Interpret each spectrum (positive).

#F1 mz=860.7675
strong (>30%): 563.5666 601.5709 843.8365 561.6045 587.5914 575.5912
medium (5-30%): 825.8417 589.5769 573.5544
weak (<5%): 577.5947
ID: Composition C54H102NO6+; not identified further. This scan alone may not settle the call. RT 27.5 min.

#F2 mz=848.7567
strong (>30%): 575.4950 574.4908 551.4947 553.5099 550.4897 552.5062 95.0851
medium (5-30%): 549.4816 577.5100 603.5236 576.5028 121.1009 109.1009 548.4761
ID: Composition C53H100NO6+; not identified further. What was isolated is the M+2 isotope of that ion. RT 27.4 min.

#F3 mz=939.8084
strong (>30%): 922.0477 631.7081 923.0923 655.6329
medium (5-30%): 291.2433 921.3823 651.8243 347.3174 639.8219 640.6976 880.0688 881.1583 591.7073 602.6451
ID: Composition C59H107N2O6+; not identified further. This ion alone may not settle the call. RT 27.3 min.

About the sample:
MS platform: LTQ Velos ETD
This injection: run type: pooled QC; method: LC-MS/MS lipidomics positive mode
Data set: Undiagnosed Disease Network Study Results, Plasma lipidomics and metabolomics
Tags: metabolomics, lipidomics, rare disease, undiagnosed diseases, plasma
